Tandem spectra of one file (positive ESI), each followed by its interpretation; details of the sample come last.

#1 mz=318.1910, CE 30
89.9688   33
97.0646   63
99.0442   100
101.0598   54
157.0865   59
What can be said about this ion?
Ion formula C15H28NO6+; adduct and structure open. This scan alone may not settle the call. (p = 0.93). tR 240 s.
Peaks: 97.0646 C6H9O+; 99.0442 C5H7O2+; 101.0598 C5H9O2+; 157.0865 C8H13O3+

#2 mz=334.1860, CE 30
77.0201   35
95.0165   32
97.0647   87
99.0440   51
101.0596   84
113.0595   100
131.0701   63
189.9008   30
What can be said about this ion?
C15H28NO7+; most likely C15H24O7 as [M+NH4]+. No structure assigned. (p = 0.77). tR 240 s.
Peaks: 97.0647 C6H9O+; 99.0440 C5H7O2+; 101.0596 C5H9O2+; 113.0595 C6H9O2+; 131.0701 C6H11O3+

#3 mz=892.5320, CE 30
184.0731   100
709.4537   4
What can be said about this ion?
Tentative composition C46H80NNaO12P+. Another ion of the same compound would help confirm this. (p = 0.66). tR 240 s.
Peaks: 709.4537 C41H67NaO6P+

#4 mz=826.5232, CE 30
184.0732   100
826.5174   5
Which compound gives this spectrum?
Tentative composition C44H77NO11P+. This scan alone may not settle the call. (p = 0.70). tR 240 s.
Peaks: 184.0732 C5H15NO4P+; 826.5174 precursor

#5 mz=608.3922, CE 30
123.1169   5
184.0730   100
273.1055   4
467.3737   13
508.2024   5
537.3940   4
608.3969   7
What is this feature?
Tentative composition C30H59NO9P+. (p = 0.70). tR 240 s.
Peaks: 123.1169 C9H15+; 184.0730 C5H15NO4P+; 608.3969 precursor

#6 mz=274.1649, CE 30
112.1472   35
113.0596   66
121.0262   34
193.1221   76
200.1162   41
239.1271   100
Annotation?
C13H24NO5+; most likely C13H20O5 as [M+NH4]+. No structure assigned. (p = 0.88). tR 241 s.
Peaks: 113.0596 C6H9O2+; 193.1221 C12H17O2+; 239.1271 C13H19O4+

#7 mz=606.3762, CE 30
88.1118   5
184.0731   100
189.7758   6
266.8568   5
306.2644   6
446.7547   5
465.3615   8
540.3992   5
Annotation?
Tentative composition C30H57NO9P+. (p = 0.75). tR 241 s.
Peaks: 88.1118 C5H14N+; 184.0731 C5H15NO4P+

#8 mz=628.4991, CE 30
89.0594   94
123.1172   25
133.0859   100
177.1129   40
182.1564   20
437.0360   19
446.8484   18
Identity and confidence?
Tentatively CCCCCCCCCCCCCCOCCOCCOCCOCCOCCOCCOCCOCCOCCO or a related isomer (C32H66O10, [M+NH4]+). Class: Organooxygen compounds. (p = 0.63). tR 241 s.
Structure candidates for C32H66O10 [M+NH4]+, most likely first: CCCCCCCCCCCCCCOCCOCCOCCOCCOCCOCCOCCOCCOCCO (0.63); not listed (0.37)
Peaks: 89.0594 C4H9O2+; 123.1172 C9H15+; 133.0859 C6H13O3+

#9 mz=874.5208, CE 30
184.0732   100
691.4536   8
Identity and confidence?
Tentative composition C46H78NNaO11P+. Class: Glycerophospholipids. Another ion of the same compound would help confirm this. (p = 0.78) The spectrum may be mixed. tR 241 s.

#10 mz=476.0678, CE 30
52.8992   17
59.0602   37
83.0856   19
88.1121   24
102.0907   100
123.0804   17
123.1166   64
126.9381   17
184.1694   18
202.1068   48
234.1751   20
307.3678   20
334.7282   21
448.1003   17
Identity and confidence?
Small ions: 123.1166 C9H15+, 123.0804 C8H11O+, 102.0907 C5H12NO+, 88.1121 C5H14N+, 83.0856 C6H11+, 59.0602 C2H7N2+. The spectrum may be mixed. tR 241 s.

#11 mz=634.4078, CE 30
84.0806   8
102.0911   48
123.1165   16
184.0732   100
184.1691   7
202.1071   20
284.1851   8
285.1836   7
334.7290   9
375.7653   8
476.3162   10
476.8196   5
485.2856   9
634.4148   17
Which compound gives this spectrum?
C32H61NO9P+; most likely C32H60NO9P as [M+H]+. No structure assigned. Class: Glycerophospholipids. (p = 0.70) The spectrum may be mixed. tR 241 s.
Peaks: 84.0806 C5H10N+; 102.0911 C5H12NO+; 123.1165 C9H15+; 184.0732 C5H15NO4P+; 184.1691 C11H22NO+; 202.1071 C9H16NO4+; 284.1851 C15H26NO4+; 285.1836 C19H25O2+; 485.2856 C22H46O9P+

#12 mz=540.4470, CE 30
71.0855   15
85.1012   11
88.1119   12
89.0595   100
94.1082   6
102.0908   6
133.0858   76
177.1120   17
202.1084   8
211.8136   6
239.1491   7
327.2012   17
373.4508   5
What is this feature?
Tentatively CCCCCCCCCCCCCCOCCOCCOCCOCCOCCOCCOCCO or a related isomer (C28H58O8, [M+NH4]+). Class: Organooxygen compounds. (p = 0.58). tR 242 s.
Structure candidates for C28H58O8 [M+NH4]+, most likely first: CCCCCCCCCCCCCCOCCOCCOCCOCCOCCOCCOCCO (0.58); not listed (0.42)
Peaks: 71.0855 C5H11+; 85.1012 C6H13+; 239.1491 C10H23O6+; 327.2012 C14H31O8+

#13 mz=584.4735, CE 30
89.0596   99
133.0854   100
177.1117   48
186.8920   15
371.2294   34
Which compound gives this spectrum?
Tentatively CCCCCCCCCCCCCCOCCOCCOCCOCCOCCOCCOCCOCCO or a related isomer (C30H62O9, [M+NH4]+). Class: Organooxygen compounds. (p = 0.60). tR 242 s.
Structure candidates for C30H62O9 [M+NH4]+, most likely first: CCCCCCCCCCCCCCOCCOCCOCCOCCOCCOCCOCCOCCO (0.60); not listed (0.40)
Peaks: 89.0596 C4H9O2+; 133.0854 C6H13O3+; 177.1117 C8H17O4+

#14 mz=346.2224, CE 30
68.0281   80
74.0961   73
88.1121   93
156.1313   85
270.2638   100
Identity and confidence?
Tentative composition C17H32NO6+. This scan alone may not settle the call. Some main peaks are unassigned, so the spectrum may be mixed. tR 242 s.

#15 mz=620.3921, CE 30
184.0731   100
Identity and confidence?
Tentative composition C31H59NO9P+. tR 242 s.
Peaks: 184.0731 C5H15NO4P+

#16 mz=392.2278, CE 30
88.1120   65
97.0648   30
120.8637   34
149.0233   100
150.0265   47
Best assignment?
Tentative composition C18H34NO8+. This scan alone may not settle the call. (p = 0.73) The spectrum may be mixed. tR 242 s.
Peaks: 88.1120 C5H14N+; 97.0648 C6H9O+; 149.0233 C8H5O3+

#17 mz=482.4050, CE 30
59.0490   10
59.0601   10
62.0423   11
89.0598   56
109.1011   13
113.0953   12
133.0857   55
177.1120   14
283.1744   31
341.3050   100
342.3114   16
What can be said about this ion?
C25H56NO7+; most likely C25H52O7 as [M+NH4]+. No structure assigned. (p = 0.80) The spectrum may be mixed. tR 242 s.
Structure candidates for C25H52O7 [M+NH4]+, most likely first: CCCCCCCCCCCCCOCCOCCOCCOCCOCCOCCO (0.30); CCCCCCCCCCCC(C)OCCOCCOCCOCCOCCOCCO (in silico) (0.06); not listed (0.64)
Peaks: 59.0490 C3H7O+; 109.1011 C8H13+; 113.0953 C7H13O+; 283.1744 C12H27O7+

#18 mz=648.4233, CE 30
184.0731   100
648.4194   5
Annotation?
Tentative composition C33H63NO9P+. This scan alone may not settle the call. (p = 0.70). tR 242 s.
Peaks: 184.0731 C5H15NO4P+; 648.4194 precursor

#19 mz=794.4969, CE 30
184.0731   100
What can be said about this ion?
Tentative composition C43H73NO10P+. This scan alone may not settle the call. (p = 0.70). tR 243 s.
Peaks: 184.0731 C5H15NO4P+

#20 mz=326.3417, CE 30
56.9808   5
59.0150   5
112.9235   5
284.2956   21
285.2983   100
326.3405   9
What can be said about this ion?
Tentative composition C21H44NO+. Some main peaks are unassigned, so the spectrum may be mixed. tR 243 s.

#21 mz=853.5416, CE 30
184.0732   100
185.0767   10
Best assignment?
Tentative composition C46H79NO11P+. Class: Glycerophospholipids. The selected precursor is its M+1 isotope peak. (p = 0.79). tR 243 s.

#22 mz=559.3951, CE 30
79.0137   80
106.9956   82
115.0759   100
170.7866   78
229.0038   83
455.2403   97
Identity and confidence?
Tentative composition C29H55N2O8+. Another ion of the same compound would help confirm this. Some main peaks are unassigned, so the spectrum may be mixed. tR 243 s.

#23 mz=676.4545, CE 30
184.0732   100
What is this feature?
Tentative composition C35H67NO9P+. tR 243 s.
Peaks: 184.0732 C5H15NO4P+

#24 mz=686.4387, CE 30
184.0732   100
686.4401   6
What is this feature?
Tentatively the lipid PS 30:2 (C36H66NO10P, [M+H-H2O]+). (p = 0.65). tR 243 s.
Peaks: 184.0732 C5H15NO4P+; 686.4401 precursor

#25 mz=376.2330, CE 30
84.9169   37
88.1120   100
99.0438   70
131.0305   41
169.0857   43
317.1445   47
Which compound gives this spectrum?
Tentative composition C18H34NO7+. This scan alone may not settle the call. (p = 0.84). tR 243 s.
Peaks: 88.1120 C5H14N+; 99.0438 C5H7O2+; 169.0857 C9H13O3+

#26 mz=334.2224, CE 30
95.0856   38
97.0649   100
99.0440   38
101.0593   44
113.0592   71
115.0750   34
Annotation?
C16H32NO6+; most likely C16H28O6 as [M+NH4]+. No structure assigned. (p = 0.74) The spectrum may be mixed. tR 244 s.
Peaks: 95.0856 C7H11+; 97.0649 C6H9O+; 99.0440 C5H7O2+; 101.0593 C5H9O2+; 113.0592 C6H9O2+; 115.0750 C6H11O2+

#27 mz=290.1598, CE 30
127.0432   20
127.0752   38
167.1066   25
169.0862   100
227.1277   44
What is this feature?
Tentative composition C13H24NO6+. (p = 0.54). tR 244 s.
Structure candidates for C13H23NO6 [M+H]+, most likely first: diethyl 2-[(2S)-4-methyl-1-nitropentan-2-yl]propanedioate, CCOC(=O)C(C(=O)OCC)C(CC(C)C)C[N+](=O)[O-] (0.18); not listed (0.82)
Peaks: 127.0752 C7H11O2+; 167.1066 C10H15O2+; 169.0862 C9H13O3+; 227.1277 C12H19O4+

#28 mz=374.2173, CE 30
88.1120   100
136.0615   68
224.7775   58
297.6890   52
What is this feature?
Tentative composition C18H32NO7+. Another ion of the same compound would help confirm this. The spectrum may be mixed. tR 244 s.

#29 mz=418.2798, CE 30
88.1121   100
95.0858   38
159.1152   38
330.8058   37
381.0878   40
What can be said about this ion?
Ion formula C21H40NO7+; adduct and structure open. This scan alone may not settle the call. (p = 0.90) The spectrum may be mixed. tR 244 s.
Peaks: 88.1121 C5H14N+; 95.0858 C7H11+

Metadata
MS platform: Thermo Orbitrap ID-X Tribrid
This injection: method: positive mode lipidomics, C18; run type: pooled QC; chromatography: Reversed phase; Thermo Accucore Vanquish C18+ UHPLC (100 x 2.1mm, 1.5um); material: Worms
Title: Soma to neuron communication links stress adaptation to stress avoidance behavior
